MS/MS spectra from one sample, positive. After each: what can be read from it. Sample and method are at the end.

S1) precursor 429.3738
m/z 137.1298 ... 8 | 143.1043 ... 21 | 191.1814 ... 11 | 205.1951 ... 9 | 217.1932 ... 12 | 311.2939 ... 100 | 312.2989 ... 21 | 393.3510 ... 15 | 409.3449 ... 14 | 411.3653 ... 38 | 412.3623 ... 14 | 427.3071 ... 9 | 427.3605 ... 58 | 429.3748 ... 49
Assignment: Tentative composition C29H49O2+. It comes off at 358 s.

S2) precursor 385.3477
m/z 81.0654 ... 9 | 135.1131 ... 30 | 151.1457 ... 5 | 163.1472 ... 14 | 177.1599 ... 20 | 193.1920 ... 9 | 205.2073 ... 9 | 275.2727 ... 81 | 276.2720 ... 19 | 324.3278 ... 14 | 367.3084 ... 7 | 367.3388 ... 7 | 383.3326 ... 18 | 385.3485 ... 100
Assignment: Tentative composition C27H45O+. It comes off at 357 s.

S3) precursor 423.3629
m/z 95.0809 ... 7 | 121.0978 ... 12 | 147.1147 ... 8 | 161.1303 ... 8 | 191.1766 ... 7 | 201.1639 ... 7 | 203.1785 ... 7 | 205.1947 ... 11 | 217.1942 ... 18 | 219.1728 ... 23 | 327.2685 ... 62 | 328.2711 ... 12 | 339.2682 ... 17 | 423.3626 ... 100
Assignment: Ion C30H47O+, likely [M+H]+ of C30H46O; structure open. It comes off at 358 s.
Assigned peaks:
147.1147 = C11H15+
161.1303 = C12H17+
191.1766 = C14H23+
201.1639 = C15H21+
203.1785 = C15H23+
205.1947 = C15H25+
217.1942 = C16H25+
219.1728 = C15H23O+
327.2685 = C23H35O+ loss of C7H12
339.2682 = C24H35O+ loss of C6H12
423.3626 = precursor

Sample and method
Organism or sample type: Homo sapiens
Acquired on: maXis
Clinical group: healthy
Material: skin
Study: DrugMetabolism
Keywords: fecal, urine, skin, healthy subjects, drug metabolism
